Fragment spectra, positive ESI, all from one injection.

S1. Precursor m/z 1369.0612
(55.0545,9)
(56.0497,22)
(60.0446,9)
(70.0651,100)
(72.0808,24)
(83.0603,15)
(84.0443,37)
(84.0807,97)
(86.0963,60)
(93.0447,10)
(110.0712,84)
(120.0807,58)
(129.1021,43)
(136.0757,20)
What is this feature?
Small ions: 136.0757 C8H10NO+, 129.1021 C6H13N2O+, 120.0807 C8H10N+, 110.0712 C5H8N3+, 93.0447 C5H5N2+, 86.0963 C5H12N+, 84.0807 C5H10N+, 84.0443 C4H6NO+, 83.0603 C4H7N2+, 72.0808 C4H10N+, 70.0651 C4H8N+, 60.0446 C2H6NO+, 56.0497 C3H6N+, 55.0545 C4H7+. Eluted at 4.7 min.

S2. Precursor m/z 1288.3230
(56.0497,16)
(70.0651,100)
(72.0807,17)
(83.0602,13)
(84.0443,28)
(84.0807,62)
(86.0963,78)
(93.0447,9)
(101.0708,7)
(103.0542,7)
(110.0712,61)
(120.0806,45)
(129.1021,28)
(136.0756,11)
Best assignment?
Small ions: 136.0756 C8H10NO+, 129.1021 C6H13N2O+, 120.0806 C8H10N+, 110.0712 C5H8N3+, 103.0542 C8H7+, 101.0708 C4H9N2O+, 93.0447 C5H5N2+, 86.0963 C5H12N+, 84.0807 C5H10N+, 84.0443 C4H6NO+, 83.0602 C4H7N2+, 72.0807 C4H10N+, 70.0651 C4H8N+, 56.0497 C3H6N+. Eluted at 4.7 min.

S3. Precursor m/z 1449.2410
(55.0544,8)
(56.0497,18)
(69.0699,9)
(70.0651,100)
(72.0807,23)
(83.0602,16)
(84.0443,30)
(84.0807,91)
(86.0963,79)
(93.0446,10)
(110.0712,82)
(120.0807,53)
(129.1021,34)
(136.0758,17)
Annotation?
Small ions: 136.0758 C8H10NO+, 129.1021 C6H13N2O+, 120.0807 C8H10N+, 110.0712 C5H8N3+, 93.0446 C5H5N2+, 86.0963 C5H12N+, 84.0807 C5H10N+, 84.0443 C4H6NO+, 83.0602 C4H7N2+, 72.0807 C4H10N+, 70.0651 C4H8N+, 69.0699 C5H9+, 56.0497 C3H6N+, 55.0544 C4H7+. Eluted at 4.7 min.

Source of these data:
Organism: Mus musculus
Instrument: Q Exactive
Preparation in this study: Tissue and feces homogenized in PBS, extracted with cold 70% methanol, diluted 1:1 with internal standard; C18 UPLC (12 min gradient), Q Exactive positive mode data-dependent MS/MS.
Extract: 70% methanol
Genotype: Baat knockout
Material: cecum
Project: BAAT knockout mouse metabolome
